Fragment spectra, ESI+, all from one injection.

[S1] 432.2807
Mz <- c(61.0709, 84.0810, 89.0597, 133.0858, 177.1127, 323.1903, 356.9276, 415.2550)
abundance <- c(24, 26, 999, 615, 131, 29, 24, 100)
annotation <- c(NA, NA, "C4H9O2+ (*CCOCCO)", "C6H13O3+ (*CCOCCOCCO)", "C8H17O4+ (*CCOCCOCCOCCO)", NA, NA, "C18H39O10+ (loss of NH3)")
Interpretation: [M+NH4]+ of C18H38O10, probably Nonaethylene glycol, OCCOCCOCCOCCOCCOCCOCCOCCOCCO. Observed at 2.6 min.
Structure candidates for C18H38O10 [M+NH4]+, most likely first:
- 87% Nonaethylene glycol, OCCOCCOCCOCCOCCOCCOCCOCCOCCO
- 13% none of these

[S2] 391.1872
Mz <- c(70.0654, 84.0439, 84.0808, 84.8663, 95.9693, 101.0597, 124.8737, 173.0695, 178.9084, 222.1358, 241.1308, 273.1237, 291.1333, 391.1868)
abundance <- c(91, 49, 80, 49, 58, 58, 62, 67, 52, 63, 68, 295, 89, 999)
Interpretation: Small ions: 101.0597 C5H9O2+, 84.0808 C5H10N+, 84.0439 C4H6NO+, 70.0654 C4H8N+. Possible markers: 84.0808 (lysine or pipecolate immonium), 84.0439 (glutamate or glutamine fragment), 70.0654 (proline immonium). Formula: undetermined. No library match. Observed at 2.6 min.

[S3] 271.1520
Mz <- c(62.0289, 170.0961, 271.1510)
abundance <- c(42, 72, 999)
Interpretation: Likely formula C17H20NO2 ([M]+, ion C17H20NO2+). What was isolated is the M+1 isotope of that ion. Observed at 2.8 min.

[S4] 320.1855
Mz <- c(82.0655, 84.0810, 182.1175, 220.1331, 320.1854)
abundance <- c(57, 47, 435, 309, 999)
annotation <- c("C5H8N+", "C5H10N+", "C10H16NO2+", "C13H18NO2+", "C18H26NO4+ (precursor)")
Interpretation: Likely formula C18H25NO4 ([M+H]+, ion C18H26NO4+). Observed at 2.5 min.

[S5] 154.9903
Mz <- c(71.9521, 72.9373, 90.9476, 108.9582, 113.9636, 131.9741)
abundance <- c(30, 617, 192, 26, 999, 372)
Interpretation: Likely inorganic or metal-containing ion. Observed at 2.5 min.

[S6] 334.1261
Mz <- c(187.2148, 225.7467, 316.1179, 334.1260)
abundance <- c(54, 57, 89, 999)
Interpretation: Ion formula probably C15H21NNaO6+. This scan alone may not settle the call. Observed at 2.5 min.

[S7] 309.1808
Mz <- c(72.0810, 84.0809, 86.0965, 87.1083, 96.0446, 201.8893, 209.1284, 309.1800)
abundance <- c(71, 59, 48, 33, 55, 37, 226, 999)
annotation <- c("C4H10N+", "C5H10N+", "C5H12N+", NA, "C5H6NO+", NA, "C11H17N2O2+", "C16H25N2O4+ (precursor)")
Interpretation: Likely formula C16H24N2O4 ([M+H]+, ion C16H25N2O4+). This scan alone may not settle the call. Observed at 2.5 min.

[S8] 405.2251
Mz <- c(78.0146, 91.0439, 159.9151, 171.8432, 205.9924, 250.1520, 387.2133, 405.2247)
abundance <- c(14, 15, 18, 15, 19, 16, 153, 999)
annotation <- c(NA, NA, NA, NA, NA, NA, "C21H32NaO5+ (loss of H2O)", "C21H34NaO6+ (precursor)")
Interpretation: Ion formula probably C21H34NaO6+. This scan alone may not settle the call. Observed at 2.6 min.
Structure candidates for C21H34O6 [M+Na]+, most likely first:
- 28% Stemphyloxin I, CCC(CO)C1C(C)(O)C(=O)C2CC(C)(O)CC(C)C2C1(C)C(=O)C=CO
- 3% Bicycloalternarene B, CC(=CCCC(C)(O)C1CC2=C(CCC(O)C2=O)O1)CCC(O)C(C)(C)O
- 3% Bicycloalternarene A, CC(C)=CCCC(C)(O)C(O)CCC(C)(O)C1CC2=C(CCC(O)C2=O)O1
- 66% none of these

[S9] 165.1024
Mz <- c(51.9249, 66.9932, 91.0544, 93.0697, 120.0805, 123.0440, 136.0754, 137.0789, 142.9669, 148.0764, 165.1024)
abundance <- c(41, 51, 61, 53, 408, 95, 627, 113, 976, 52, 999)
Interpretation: Ion formula probably C9H13N2O+. Observed at 2.8 min.

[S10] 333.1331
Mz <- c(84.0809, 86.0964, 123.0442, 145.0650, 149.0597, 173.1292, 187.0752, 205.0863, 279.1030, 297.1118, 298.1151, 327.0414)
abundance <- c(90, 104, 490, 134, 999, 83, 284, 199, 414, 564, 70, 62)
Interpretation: Neutral losses: 2 H2O to 297.1118, C6H10O4 to 187.0752. Small ions: 123.0442 C7H7O2+, 86.0964 C5H12N+, 84.0809 C5H10N+. Tentative formulas, best first: C10H27N2O6P2+ 0.13. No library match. Observed at 2.7 min.

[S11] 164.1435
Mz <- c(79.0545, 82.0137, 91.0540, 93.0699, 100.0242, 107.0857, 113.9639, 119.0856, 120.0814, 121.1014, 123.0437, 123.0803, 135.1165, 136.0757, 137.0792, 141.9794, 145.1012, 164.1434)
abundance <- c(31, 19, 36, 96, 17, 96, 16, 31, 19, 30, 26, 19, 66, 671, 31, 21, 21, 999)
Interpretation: Composition C11H18N+; not identified further. This scan alone may not settle the call. Observed at 2.8 min.

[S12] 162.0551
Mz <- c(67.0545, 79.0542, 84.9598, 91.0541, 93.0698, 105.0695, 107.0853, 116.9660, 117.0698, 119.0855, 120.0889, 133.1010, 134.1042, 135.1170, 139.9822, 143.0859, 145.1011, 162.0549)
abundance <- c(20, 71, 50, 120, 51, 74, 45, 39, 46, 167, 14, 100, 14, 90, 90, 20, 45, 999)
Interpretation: Ion formula probably C9H8NO2+. This scan alone may not settle the call. Observed at 2.8 min.

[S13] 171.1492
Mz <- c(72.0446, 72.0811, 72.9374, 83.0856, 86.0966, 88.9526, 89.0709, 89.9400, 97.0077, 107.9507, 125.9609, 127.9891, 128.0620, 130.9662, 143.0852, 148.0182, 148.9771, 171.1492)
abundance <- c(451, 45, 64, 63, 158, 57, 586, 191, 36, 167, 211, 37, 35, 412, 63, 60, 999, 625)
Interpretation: Ion formula probably C9H19N2O+. Observed at 2.7 min.

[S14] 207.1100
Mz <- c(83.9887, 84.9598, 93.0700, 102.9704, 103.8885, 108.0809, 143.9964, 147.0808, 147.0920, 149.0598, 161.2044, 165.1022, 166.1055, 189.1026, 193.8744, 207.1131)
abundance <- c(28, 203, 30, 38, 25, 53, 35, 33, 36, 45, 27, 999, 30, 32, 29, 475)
annotation <- c(NA, NA, NA, NA, NA, "C7H10N+ (loss of C4H5NO2)", NA, NA, NA, "C9H9O2+ (loss of C2H6N2)", NA, "C9H13N2O+ (loss of C2H2O)", NA, NA, NA, "C11H15N2O2+ (precursor)")
Interpretation: Likely formula C11H14N2O2 ([M+H]+, ion C11H15N2O2+). Observed at 2.8 min.

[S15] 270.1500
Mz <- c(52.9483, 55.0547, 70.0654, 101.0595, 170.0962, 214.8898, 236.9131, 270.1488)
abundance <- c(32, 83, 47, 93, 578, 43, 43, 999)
annotation <- c(NA, "C4H7+", "C4H8N+", "C5H9O2+", "C12H12N+", NA, NA, "C17H20NO2+ (precursor)")
Interpretation: Likely formula C17H20NO2 ([M]+, ion C17H20NO2+). Observed at 2.8 min.
Structure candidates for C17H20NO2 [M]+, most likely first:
- 9% O=C(O)CCCC[n+]1ccc(Cc2ccccc2)cc1 (in silico)
- 8% O=C(O)CCCC[n+]1cccc(Cc2ccccc2)c1 (in silico)
- 83% none of these

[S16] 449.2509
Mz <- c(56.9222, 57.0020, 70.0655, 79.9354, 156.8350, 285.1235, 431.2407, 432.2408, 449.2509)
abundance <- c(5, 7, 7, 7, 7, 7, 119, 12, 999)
annotation <- c(NA, NA, NA, NA, NA, NA, "C23H36NaO6+ (loss of H2O)", NA, "C23H38NaO7+ (precursor)")
Interpretation: Ion formula probably C23H38NaO7+. This scan alone may not settle the call. Observed at 2.7 min.

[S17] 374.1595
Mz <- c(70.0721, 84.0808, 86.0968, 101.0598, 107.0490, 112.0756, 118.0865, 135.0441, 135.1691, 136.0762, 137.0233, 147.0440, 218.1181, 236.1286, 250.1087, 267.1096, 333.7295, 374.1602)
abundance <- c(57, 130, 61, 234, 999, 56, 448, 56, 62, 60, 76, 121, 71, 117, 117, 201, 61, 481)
annotation <- c(NA, "C5H10N+", "C5H12N+", "C5H9O2+", "C7H7O+", "C6H10NO+", "C5H12NO2+", "C8H7O2+", NA, "C8H10NO+", "C7H5O3+", "C9H7O2+", "C13H16NO2+", "C13H18NO3+", NA, "C13H17NO5+•", NA, "C20H24NO6+ (precursor)")
Interpretation: Ion formula probably C20H24NO6+. Observed at 2.6 min.
Structure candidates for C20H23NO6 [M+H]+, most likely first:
- 12% O=C(O)CCCCNC(Cc1ccc(O)cc1)C(=O)c1ccc(O)cc1O (in silico)
- 88% none of these

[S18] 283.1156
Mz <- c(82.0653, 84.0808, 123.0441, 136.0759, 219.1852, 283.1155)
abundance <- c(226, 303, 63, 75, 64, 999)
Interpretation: Small ions: 136.0759 C8H10NO+, 84.0808 C5H10N+, 82.0653 C5H8N+. Possible markers: 136.0759 (tyrosine immonium), 84.0808 (lysine or pipecolate immonium). Formula: undetermined. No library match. Observed at 2.6 min.

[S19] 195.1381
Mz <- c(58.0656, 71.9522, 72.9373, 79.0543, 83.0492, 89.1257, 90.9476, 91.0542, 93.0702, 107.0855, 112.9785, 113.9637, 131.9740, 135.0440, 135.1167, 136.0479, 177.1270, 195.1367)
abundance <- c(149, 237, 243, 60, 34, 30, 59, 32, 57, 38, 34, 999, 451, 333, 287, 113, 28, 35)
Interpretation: Likely formula C12H18O2 ([M+H]+, ion C12H19O2+). Much of the strong signal is not assigned to this ion. Observed at 2.7 min.

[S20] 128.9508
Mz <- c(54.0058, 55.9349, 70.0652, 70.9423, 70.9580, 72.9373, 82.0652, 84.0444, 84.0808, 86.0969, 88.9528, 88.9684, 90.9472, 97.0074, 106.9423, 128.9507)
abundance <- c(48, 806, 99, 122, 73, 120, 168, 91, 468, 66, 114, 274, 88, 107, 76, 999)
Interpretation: Likely inorganic or metal-containing ion. Observed at 2.5 min.

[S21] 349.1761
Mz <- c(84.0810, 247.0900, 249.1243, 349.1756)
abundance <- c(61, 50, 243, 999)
annotation <- c("C5H10N+", NA, "C13H17N2O3+", "C18H25N2O5+ (precursor)")
Interpretation: Ion formula probably C18H25N2O5+. Observed at 2.6 min.
Structure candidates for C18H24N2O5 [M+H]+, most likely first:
- 35% CC(C)(C)OC(=O)N1CCCCC1C(=O)Nc1ccc(C(=O)O)cc1
- 65% none of these

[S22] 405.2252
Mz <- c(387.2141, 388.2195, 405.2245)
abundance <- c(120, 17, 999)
annotation <- c("C21H32NaO5+ (loss of H2O)", NA, "C21H34NaO6+ (precursor)")
Interpretation: Likely formula C21H34O6 ([M+Na]+, ion C21H34NaO6+). Observed at 2.9 min.
Structure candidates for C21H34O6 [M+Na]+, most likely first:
- 16% Sarcostin, CC(O)C1(O)CCC2(O)C3(O)CC=C4CC(O)CCC4(C)C3CC(O)C12C
- 3% CC(O)C1(O)CCC2(O)C3CC=C4CC(O)CCC4(C)C3C(O)C2(O)C1C
- 81% none of these

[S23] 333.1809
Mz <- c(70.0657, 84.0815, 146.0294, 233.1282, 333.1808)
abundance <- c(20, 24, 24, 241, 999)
annotation <- c("C4H8N+", "C5H10N+", NA, "C13H17N2O2+", "C18H25N2O4+ (precursor)")
Interpretation: Likely formula C18H24N2O4 ([M+H]+, ion C18H25N2O4+). This scan alone may not settle the call. Observed at 2.6 min.

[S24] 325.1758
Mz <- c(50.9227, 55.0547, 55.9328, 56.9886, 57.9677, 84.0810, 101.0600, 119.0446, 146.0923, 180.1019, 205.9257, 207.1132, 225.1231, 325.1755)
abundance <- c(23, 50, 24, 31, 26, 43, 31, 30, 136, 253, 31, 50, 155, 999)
annotation <- c(NA, "C4H7+", NA, NA, NA, "C5H10N+", "C5H9O2+", "C3H7N2O3+", NA, "C10H14NO2+", NA, "C11H15N2O2+", "C11H17N2O3+", "C16H25N2O5+ (precursor)")
Interpretation: Ion formula probably C16H25N2O5+. This scan alone may not settle the call. Observed at 2.5 min.

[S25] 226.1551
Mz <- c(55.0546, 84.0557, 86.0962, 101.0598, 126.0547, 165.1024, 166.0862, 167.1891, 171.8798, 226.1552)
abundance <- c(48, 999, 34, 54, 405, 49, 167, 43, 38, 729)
annotation <- c("C4H7+", "C3H6N3+", NA, "C5H9O2+", "C6H8NO2+", "C9H13N2O+ (loss of C2H7NO)", "C9H12NO2+ (loss of C2H8N2)", NA, NA, "C11H20N3O2+ (precursor)")
Interpretation: Likely formula C11H19N3O2 ([M+H]+, ion C11H20N3O2+). This scan alone may not settle the call. Observed at 2.8 min.

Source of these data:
Sample origin: Rattus
Instrument: Q Exactive
Preparation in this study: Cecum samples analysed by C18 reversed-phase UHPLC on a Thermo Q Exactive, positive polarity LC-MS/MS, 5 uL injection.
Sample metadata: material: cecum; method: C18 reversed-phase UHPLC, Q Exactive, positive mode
Project: SEED - Rat Cecum
